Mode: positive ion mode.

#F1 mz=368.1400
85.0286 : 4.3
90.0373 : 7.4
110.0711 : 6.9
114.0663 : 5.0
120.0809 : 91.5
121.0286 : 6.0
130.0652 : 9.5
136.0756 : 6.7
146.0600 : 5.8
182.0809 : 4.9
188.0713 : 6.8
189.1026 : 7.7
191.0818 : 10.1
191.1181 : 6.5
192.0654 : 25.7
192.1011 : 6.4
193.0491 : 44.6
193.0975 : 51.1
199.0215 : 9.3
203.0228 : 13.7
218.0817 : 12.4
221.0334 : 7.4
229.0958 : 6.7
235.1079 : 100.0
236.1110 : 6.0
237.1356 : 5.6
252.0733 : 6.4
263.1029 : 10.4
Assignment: Low-mass fragments fit 130.0652 C9H8N+, 120.0809 C8H10N+, 110.0711 C5H8N3+. Commonly read as 120.0809 (phenylalanine immonium), though other structures fit. Formula: undetermined. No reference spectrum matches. Elutes at 0.9 min.

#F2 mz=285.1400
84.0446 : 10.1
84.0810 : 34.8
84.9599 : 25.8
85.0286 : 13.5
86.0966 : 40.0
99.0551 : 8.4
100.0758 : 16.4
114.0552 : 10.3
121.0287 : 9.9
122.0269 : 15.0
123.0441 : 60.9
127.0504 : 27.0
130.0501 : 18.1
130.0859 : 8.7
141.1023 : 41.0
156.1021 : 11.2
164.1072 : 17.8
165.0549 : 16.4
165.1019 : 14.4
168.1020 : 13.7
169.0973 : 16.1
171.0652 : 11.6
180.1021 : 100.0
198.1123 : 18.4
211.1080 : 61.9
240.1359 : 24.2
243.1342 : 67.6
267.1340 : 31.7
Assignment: Low-mass fragments fit 127.0504 C5H7N2O2+, 114.0552 C5H8NO2+, 99.0551 C4H7N2O+, 86.0966 C5H12N+, 85.0286 C4H5O2+, 84.0810 C5H10N+, 84.0446 C4H6NO+. Commonly read as 86.0966 (leucine or isoleucine immonium), 84.0810 (lysine or pipecolate immonium), though other structures fit. Formula: undetermined. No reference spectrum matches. Elutes at 0.9 min.

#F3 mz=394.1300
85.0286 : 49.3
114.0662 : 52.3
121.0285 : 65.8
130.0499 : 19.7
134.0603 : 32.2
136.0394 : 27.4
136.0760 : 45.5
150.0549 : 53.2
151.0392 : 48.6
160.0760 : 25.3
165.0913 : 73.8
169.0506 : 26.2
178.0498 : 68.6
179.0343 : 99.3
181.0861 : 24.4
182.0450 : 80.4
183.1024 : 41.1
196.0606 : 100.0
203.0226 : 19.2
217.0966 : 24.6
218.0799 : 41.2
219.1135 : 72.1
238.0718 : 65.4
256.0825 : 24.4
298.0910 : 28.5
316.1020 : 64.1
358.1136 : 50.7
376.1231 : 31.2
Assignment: Low-mass fragments fit 136.0760 C8H10NO+, 130.0499 C5H8NO3+, 85.0286 C4H5O2+. Commonly read as 136.0760 (tyrosine immonium), though other structures fit. Candidate ion formulas, none certain: C17H25NNaO6S+, score 0.16. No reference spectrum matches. Elutes at 0.9 min.

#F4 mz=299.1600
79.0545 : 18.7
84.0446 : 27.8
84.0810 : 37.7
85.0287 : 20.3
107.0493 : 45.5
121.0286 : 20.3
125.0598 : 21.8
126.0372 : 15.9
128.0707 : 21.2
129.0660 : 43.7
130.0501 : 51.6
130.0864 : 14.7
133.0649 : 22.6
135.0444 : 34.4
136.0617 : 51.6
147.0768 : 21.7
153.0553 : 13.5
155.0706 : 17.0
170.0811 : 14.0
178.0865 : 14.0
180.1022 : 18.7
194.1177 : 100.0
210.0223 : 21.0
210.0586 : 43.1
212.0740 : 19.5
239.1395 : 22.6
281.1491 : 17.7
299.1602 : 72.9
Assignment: Best ion formula, uncertain: C14H23N2O5+. This scan alone may not settle the call. Elutes at 0.9 min.
Peak assignments: 299.1602 C14H23N2O5+ (precursor) | 281.1491 C14H21N2O4+ (loss of H2O) | 239.1395 C12H19N2O3+ (loss of C2H4O2) | 194.1177 C11H16NO2+ (loss of C3H7NO3) | 180.1022 C10H14NO2+ (loss of C4H9NO3) | 178.0865 C10H12NO2+ (loss of C4H11NO3) | 170.0811 C8H12NO3+ (loss of C6H11NO2) | 155.0706 C8H11O3+ (loss of C6H12N2O2) | 153.0553 C8H9O3+ (loss of C6H14N2O2) | 147.0768 C5H11N2O3+ (loss of C9H12O2) | 135.0444 C8H7O2+ (loss of C6H16N2O3) | 133.0649 C9H9O+ (loss of C5H14N2O4) | 130.0864 C6H12NO2+ (loss of C8H11NO3) | 130.0501 C5H8NO3+ (loss of C9H15NO2) | 129.0660 C5H9N2O2+ (loss of C9H14O3) | 128.0707 C6H10NO2+ (loss of C8H13NO3) | 125.0598 C7H9O2+ (loss of C7H14N2O3) | 121.0286 C7H5O2+ (loss of C7H18N2O3) | 107.0493 C7H7O+ (loss of C7H16N2O4) | 85.0287 C4H5O2+ | 84.0810 C5H10N+ | 84.0446 C4H6NO+ | 79.0545 C6H7+

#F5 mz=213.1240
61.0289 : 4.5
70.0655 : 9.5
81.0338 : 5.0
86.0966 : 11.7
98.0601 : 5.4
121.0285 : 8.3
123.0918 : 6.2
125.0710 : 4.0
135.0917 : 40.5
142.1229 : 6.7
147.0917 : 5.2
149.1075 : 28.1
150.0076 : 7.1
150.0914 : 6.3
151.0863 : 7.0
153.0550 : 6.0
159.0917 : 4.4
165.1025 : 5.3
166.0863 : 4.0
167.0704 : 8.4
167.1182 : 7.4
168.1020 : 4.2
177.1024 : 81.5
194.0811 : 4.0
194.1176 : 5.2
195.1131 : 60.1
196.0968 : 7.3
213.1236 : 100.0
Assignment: Likely formula C10H16N2O3 ([M+H]+, ion C10H17N2O3+). This scan alone may not settle the call. Elutes at 0.9 min.
Peak assignments: 213.1236 C10H17N2O3+ (precursor) | 196.0968 C10H14NO3+ (loss of NH3) | 195.1131 C10H15N2O2+ (loss of H2O) | 177.1024 C10H13N2O+ (loss of 2 H2O) | 168.1020 C9H14NO2+ (loss of CH3NO) | 167.1182 C9H15N2O+ (loss of CH2O2) | 167.0704 C9H11O3+ (loss of CH6N2) | 166.0863 C9H12NO2+ (loss of CH5NO) | 165.1025 C9H13N2O+ (loss of CH4O2) | 159.0917 C10H11N2+ (loss of 3 H2O) | 153.0550 C8H9O3+ (loss of C2H8N2) | 151.0863 C8H11N2O+ (loss of C2H6O2) | 150.0914 C9H12NO+ (loss of CH5NO2) | 149.1075 C9H13N2+ (loss of CH2O2 + H2O) | 147.0917 C9H11N2+ (loss of CH6O3) | 142.1229 C8H16NO+ (loss of C2HNO2) | 135.0917 C8H11N2+ (loss of C2H6O3) | 125.0710 C6H9N2O+ (loss of C4H8O2) | 123.0918 C7H11N2+ (loss of C3H6O3) | 121.0285 C7H5O2+ (loss of C3H12N2O) | 98.0601 C5H8NO+ (loss of C5H9NO2) | 86.0966 C5H12N+ (loss of C5H5NO3) | 81.0338 C5H5O+ (loss of C5H12N2O2) | 70.0655 C4H8N+ (loss of C6H9NO3) | 61.0289 C2H5O2+ (loss of C8H12N2O)

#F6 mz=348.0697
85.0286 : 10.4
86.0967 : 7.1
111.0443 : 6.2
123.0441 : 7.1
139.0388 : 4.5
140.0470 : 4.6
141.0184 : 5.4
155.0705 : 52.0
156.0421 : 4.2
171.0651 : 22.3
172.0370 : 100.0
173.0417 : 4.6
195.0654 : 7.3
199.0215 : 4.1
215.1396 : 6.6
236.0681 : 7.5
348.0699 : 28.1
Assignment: Likely formula C14H15NO8 ([M+Na]+, ion C14H15NNaO8+). Elutes at 0.9 min.
Peak assignments: 348.0699 C14H15NNaO8+ (precursor) | 236.0681 C13H11NNaO2+ (loss of CH4O6) | 199.0215 C6H8NaO6+ (loss of C8H7NO2) | 195.0654 C10H11O4+ (loss of C4H4NNaO4) | 172.0370 C8H7NNaO2+ (loss of C6H8O6) | 171.0651 C8H11O4+ (loss of C6H4NNaO4) | 156.0421 C8H7NNaO+ (loss of C6H8O7) | 155.0705 C8H11O3+ (loss of C6H4NNaO5) | 141.0184 C6H5O4+ | 140.0470 C8H7NNa+ | 139.0388 C7H7O3+ | 123.0441 C7H7O2+ | 111.0443 C6H7O2+ | 85.0286 C4H5O2+

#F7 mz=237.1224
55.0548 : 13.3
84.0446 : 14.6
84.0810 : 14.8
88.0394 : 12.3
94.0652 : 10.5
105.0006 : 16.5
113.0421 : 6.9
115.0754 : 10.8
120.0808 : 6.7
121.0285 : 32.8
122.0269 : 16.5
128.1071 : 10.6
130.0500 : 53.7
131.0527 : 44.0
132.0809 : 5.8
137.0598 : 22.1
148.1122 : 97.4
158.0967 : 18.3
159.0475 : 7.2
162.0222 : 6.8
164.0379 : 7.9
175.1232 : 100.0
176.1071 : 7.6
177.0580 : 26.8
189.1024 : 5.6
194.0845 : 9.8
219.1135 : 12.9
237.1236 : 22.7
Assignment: Likely formula C12H16N2O3 ([M+H]+, ion C12H17N2O3+). Elutes at 1.0 min.
Peak assignments: 237.1236 C12H17N2O3+ (precursor) | 219.1135 C12H15N2O2+ (loss of H2O) | 189.1024 C11H13N2O+ (loss of CH4O2) | 176.1071 C11H14NO+ (loss of CH3NO2) | 175.1232 C11H15N2+ (loss of CH2O3) | 158.0967 C11H12N+ (loss of CH5NO3) | 148.1122 C10H14N+ (loss of C2H3NO3) | 137.0598 C8H9O2+ (loss of C4H8N2O) | 132.0809 C9H10N+ (loss of C3H7NO3) | 130.0500 C5H8NO3+ (loss of C7H9N) | 128.1071 C7H14NO+ (loss of C5H3NO2) | 121.0285 C7H5O2+ (loss of C5H12N2O) | 120.0808 C8H10N+ (loss of C4H7NO3) | 115.0754 C6H11O2+ (loss of C6H6N2O) | 94.0652 C6H8N+ (loss of C6H9NO3) | 88.0394 C3H6NO2+ (loss of C9H11NO) | 84.0810 C5H10N+ (loss of C7H7NO3) | 84.0446 C4H6NO+ (loss of C8H11NO2) | 55.0548 C4H7+ (loss of C8H10N2O3)

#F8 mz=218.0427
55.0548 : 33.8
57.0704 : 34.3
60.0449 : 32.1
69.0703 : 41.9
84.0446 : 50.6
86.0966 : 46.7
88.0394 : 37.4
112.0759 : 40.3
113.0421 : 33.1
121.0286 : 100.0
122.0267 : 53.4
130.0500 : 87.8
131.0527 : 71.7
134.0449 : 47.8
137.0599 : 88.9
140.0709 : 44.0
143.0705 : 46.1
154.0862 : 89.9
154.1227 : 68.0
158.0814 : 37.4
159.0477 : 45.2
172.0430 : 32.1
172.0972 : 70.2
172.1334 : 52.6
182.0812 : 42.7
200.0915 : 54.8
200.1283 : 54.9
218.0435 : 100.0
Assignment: The ion is C9H9NNaO4+. This ion alone may not settle the call. Much of the strong signal is not assigned to this ion. Elutes at 1.0 min.

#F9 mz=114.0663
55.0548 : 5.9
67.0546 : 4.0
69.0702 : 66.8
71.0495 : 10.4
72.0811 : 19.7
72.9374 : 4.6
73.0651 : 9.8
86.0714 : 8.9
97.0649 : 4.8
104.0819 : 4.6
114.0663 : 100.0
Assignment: Best ion formula, uncertain: C4H8N3O+. This spectrum alone may not be enough to confirm it. Elutes at 1.0 min.

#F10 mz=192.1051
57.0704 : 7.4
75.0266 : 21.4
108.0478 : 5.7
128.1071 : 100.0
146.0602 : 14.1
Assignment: Likely formula C8H17NO2S ([M+H]+, ion C8H18NO2S+). Elutes at 1.0 min.
Peak assignments: 128.1071 C7H14NO+ (loss of CH4OS) | 108.0478 C3H10NOS+ (loss of C5H8O) | 75.0266 C3H7S+ (loss of C5H11NO2) | 57.0704 C4H9+ (loss of C4H9NO2S)

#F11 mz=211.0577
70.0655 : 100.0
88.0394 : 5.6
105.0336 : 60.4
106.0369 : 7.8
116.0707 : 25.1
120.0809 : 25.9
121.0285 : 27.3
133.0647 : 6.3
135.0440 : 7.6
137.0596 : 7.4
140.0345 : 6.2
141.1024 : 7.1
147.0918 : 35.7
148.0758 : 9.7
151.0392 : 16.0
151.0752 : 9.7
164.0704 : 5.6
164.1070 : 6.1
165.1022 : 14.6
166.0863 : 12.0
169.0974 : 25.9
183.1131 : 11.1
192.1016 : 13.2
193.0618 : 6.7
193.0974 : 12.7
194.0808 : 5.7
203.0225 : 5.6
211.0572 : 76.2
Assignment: Low-mass fragments fit 140.0345 C6H6NO3+, 88.0394 C3H6NO2+. Formula: undetermined. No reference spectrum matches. Elutes at 1.0 min.

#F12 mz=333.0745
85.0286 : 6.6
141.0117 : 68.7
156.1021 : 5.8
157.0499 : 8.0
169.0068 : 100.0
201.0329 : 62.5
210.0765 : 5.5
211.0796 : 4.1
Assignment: [M+H]+ of C12H16N2O7S, probably COC(=O)Cc1cn(C2OC(CO)C(O)C2O)c(=S)[nH]c1=O. Elutes at 1.0 min.
Peak assignments: 211.0796 C11H15O2S+ (loss of CH2N2O5) | 210.0765 C10H12NO4+ (loss of C2H5NO3S) | 201.0329 C7H9N2O3S+ (piece *n1cc(CC(=O)OC)c(=O)[nH]c1=S) | 169.0068 C6H5N2O2S+ (loss of C6H12O5) | 157.0499 C7H9O4+ (loss of C5H8N2O3S) | 156.1021 C8H14NO2+ (loss of C4H3NO5S) | 141.0117 C5H5N2OS+ (loss of C7H12O6) | 85.0286 C4H5O2+
Structure candidates, most likely first: COC(=O)Cc1cn(C2OC(CO)C(O)C2O)c(=S)[nH]c1=O as [M+H]+ 0.74 | COC(=O)CSc1[nH]c(=O)cc[n+]1C1OC(CO)C(O)C1O as [M+H]+ 0.04 | something else 0.22

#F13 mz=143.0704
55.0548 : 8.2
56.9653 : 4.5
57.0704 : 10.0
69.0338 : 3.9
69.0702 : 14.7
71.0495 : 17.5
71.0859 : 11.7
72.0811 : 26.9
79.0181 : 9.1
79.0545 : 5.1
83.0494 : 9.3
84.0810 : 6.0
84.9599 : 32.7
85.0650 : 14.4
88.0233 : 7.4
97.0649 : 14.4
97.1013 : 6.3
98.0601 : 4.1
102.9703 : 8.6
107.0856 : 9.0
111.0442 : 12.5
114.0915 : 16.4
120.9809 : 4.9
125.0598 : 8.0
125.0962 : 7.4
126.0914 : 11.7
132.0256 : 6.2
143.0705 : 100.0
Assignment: Mass differences fit CH4O to 111.0442, CH2O2 to 97.0649, C2H2O3 to 69.0702, C3H2O3 to 57.0704. Low-mass fragments fit 83.0494 C5H7O+, 79.0545 C6H7+, 71.0859 C5H11+, 71.0495 C4H7O+, 69.0702 C5H9+, 69.0338 C4H5O+, 57.0704 C4H9+, 55.0548 C4H7+. Formula: undetermined. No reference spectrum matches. Elutes at 1.0 min.

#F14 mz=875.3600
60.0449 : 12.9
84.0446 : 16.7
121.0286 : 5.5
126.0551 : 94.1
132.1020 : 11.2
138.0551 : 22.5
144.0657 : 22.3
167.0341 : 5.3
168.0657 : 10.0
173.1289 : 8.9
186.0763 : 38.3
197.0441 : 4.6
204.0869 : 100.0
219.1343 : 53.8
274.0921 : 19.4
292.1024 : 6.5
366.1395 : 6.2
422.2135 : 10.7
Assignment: Best ion formula, uncertain: C34H59N4O22+. Elutes at 1.0 min.
Peak assignments: 366.1395 C14H24NO10+ | 292.1024 C11H18NO8+ | 274.0921 C11H16NO7+ | 219.1343 C9H19N2O4+ | 204.0869 C8H14NO5+ | 197.0441 C9H9O5+ | 186.0763 C8H12NO4+ | 173.1289 C8H17N2O2+ | 168.0657 C8H10NO3+ | 167.0341 C8H7O4+ | 144.0657 C6H10NO3+ | 138.0551 C7H8NO2+ | 132.1020 C6H14NO2+ | 126.0551 C6H8NO2+ | 121.0286 C7H5O2+ | 84.0446 C4H6NO+ | 60.0449 C2H6NO+

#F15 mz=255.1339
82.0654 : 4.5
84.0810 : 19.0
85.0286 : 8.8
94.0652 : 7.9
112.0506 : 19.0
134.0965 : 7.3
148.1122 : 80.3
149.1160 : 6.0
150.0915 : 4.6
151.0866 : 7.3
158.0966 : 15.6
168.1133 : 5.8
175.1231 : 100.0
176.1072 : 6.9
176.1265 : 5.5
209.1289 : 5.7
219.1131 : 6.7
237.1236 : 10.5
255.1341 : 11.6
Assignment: Tentatively pyrraline, NC(CCCCn1c(C=O)ccc1CO)C(=O)O (C12H18N2O4, [M+H]+). Elutes at 1.0 min.
Peak assignments: 255.1341 C12H19N2O4+ (precursor) | 237.1236 C12H17N2O3+ (loss of H2O) | 219.1131 C12H15N2O2+ (loss of 2 H2O) | 209.1289 C11H17N2O2+ (loss of CH2O2) | 176.1072 C11H14NO+ (loss of CH5NO3) | 175.1231 C11H15N2+ (loss of CH4O4) | 158.0966 C11H12N+ (loss of CH7NO4) | 151.0866 C8H11N2O+ (loss of C4H8O3) | 150.0915 C9H12NO+ (loss of C3H7NO3) | 148.1122 C10H14N+ (loss of C2H5NO4) | 134.0965 C9H12N+ (loss of C3H7NO4) | 94.0652 C6H8N+ (loss of C6H11NO4) | 85.0286 C4H5O2+ (loss of C8H14N2O2) | 84.0810 C5H10N+ (loss of C7H9NO4) | 82.0654 C5H8N+ (loss of C7H11NO4)
Structure candidates for C12H18N2O4 [M+H]+, most likely first: pyrraline, NC(CCCCn1c(C=O)ccc1CO)C(=O)O 0.68 | NC(CCCCc1cc(CO)[nH]c1C=O)C(=O)O 0.04 | something else 0.28

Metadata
Sample origin: Homo sapiens
Acquired on: Q Exactive
Run details: extract: methanol; clinical group: healthy; material: urine; method: C18 positive ESI, Q Exactive
Dataset: Amerindians UrbanizationGradient
